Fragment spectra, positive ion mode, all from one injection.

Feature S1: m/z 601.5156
very strong (60-100%): [601.5178 [C39H69O4+ (precursor)]]
strong (25-60%): [95.0851 [C7H11+] 109.1008 [C8H13+]]
medium (5-25%): [121.1009 [C9H13+] 135.1166 [C10H15+] 263.2365 [C18H31O+] 123.1165 [C9H15+] 265.2520 [C18H33O+] 149.1322 [C11H17+] 97.1007 [C7H13+] 93.0694 [C7H9+] 107.0851 [C8H11+] 137.1322 [C10H17+] 163.1479 [C12H19+] 247.2416 [C18H31+] 245.2259 [C18H29+] 111.1164 [C8H15+] 161.1322 [C12H17+] 133.1009 [C10H13+] 175.1478 [C13H19+] 151.1479 [C11H19+] 147.1166 [C11H15+] 545.4919 [C36H65O3+ (C3H4O lost)]]
weak (0-5%): [119.0852 [C9H11+] 153.1271 [C10H17O+] 165.1634 [C12H21+] 527.4808 [C36H63O2+ (C3H6O2 lost)] 91.0538 [C7H7+] 177.1635 [C13H21+] 111.0801 [C7H11O+] 189.1634 [C14H21+] 105.0695 [C8H9+] 264.2397 139.1115 [C9H15O+] 339.2886 [C21H39O3+] 97.0644 [C6H9O+]]
Annotation: Tentative composition C39H69O4+. Eluted at 1665 s.

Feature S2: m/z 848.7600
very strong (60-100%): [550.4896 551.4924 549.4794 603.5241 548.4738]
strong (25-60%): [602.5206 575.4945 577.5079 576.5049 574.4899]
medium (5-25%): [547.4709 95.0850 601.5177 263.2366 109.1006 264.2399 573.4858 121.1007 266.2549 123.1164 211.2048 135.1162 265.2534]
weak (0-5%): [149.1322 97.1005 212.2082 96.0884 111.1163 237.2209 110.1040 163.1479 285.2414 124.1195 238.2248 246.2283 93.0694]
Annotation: Tentative composition C53H100NO6+. The selected precursor is its M+2 isotope peak. Eluted at 1636 s.

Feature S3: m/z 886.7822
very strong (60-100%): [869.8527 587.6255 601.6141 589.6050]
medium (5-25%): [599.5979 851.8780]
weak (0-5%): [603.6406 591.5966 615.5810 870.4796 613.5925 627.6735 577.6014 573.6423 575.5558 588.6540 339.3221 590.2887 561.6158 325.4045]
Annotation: Tentative composition C56H104NO6+. Eluted at 1652 s.

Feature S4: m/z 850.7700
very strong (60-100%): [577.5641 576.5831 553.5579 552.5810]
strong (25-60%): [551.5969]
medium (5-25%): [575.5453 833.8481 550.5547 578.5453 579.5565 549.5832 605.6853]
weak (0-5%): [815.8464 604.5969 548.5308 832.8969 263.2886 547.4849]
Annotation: Tentative composition C53H102NO6+. The selected precursor is its M+2 isotope peak. Eluted at 1671 s.

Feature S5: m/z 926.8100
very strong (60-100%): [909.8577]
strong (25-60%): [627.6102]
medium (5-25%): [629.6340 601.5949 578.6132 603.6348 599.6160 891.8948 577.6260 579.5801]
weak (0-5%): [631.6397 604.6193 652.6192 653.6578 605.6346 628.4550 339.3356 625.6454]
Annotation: Composition C59H108NO6+; not identified further. A better scan would help confirm this. Eluted at 1669 s.

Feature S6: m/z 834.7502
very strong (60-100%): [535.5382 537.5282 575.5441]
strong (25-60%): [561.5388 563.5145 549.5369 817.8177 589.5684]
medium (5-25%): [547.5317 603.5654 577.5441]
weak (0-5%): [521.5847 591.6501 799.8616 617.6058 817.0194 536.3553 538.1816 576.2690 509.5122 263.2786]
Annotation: Composition C52H100NO6+; not identified further. A better scan would help confirm this. Eluted at 1649 s.

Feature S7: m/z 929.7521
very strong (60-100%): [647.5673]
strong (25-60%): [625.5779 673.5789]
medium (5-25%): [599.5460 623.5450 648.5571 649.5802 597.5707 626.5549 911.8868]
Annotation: Composition C59H102NaO6+; not identified further. A better scan would help confirm this. Eluted at 1657 s.

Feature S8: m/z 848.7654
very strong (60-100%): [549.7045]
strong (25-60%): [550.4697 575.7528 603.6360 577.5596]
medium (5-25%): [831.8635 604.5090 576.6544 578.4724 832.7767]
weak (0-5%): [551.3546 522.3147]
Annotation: Tentative composition C53H102NO6+. Eluted at 1659 s.

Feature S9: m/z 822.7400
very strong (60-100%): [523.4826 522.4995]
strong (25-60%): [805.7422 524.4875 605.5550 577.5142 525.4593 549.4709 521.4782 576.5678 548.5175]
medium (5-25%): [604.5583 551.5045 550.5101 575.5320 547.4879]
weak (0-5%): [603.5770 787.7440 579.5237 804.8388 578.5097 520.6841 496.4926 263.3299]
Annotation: Tentative composition C51H98NO6+. The selected precursor is its M+2 isotope peak. Eluted at 1634 s.

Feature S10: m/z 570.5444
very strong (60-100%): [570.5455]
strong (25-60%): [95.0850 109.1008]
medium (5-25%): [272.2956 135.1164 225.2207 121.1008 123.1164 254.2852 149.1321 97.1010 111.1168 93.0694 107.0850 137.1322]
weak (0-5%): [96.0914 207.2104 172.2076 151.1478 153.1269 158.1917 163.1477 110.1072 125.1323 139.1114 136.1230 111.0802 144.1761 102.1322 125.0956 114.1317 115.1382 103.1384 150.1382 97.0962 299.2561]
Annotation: Low-mass fragments fit 163.1477 C12H19+, 153.1269 C10H17O+, 151.1478 C11H19+, 149.1321 C11H17+, 139.1114 C9H15O+, 137.1322 C10H17+, 135.1164 C10H15+, 125.1323 C9H17+, 123.1164 C9H15+, 121.1008 C9H13+, 111.1168 C8H15+, 109.1008 C8H13+, 107.0850 C8H11+, 97.1010 C7H13+, 95.0850 C7H11+, 93.0694 C7H9+. Eluted at 1661 s.

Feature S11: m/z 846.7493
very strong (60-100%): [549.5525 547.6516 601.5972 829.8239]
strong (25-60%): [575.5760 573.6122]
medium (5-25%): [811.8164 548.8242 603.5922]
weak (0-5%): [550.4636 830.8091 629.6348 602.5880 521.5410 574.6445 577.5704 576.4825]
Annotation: Tentative composition C53H100NO6+. A better scan would help confirm this. Eluted at 1633 s.

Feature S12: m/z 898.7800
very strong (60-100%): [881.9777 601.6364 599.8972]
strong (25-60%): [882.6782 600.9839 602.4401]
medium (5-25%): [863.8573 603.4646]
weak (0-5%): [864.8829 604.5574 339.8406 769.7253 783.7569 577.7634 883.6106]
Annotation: Composition C57H104NO6+; not identified further. A better scan would help confirm this. Some main peaks are unassigned, so the spectrum may be mixed. Eluted at 1638 s.

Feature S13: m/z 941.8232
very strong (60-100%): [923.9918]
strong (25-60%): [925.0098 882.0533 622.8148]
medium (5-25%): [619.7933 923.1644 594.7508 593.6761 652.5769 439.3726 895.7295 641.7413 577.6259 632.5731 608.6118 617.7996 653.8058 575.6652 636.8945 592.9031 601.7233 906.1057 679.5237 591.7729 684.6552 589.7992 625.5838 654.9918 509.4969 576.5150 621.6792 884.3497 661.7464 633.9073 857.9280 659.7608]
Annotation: Tentative composition C59H109N2O6+. Another ion of the same compound would help confirm this. Eluted at 1670 s.

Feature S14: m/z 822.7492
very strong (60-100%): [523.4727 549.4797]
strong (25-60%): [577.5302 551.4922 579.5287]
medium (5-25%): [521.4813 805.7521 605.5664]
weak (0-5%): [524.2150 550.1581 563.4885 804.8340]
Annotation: Composition C51H100NO6+; not identified further. A better scan would help confirm this. Eluted at 1671 s.

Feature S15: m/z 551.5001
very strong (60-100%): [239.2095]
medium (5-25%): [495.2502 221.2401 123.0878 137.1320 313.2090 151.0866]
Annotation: Composition C35H67O4+; not identified further. A better scan would help confirm this. Eluted at 1672 s.

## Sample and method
Organism: Homo sapiens
Mass spectrometer: LTQ Velos ETD
This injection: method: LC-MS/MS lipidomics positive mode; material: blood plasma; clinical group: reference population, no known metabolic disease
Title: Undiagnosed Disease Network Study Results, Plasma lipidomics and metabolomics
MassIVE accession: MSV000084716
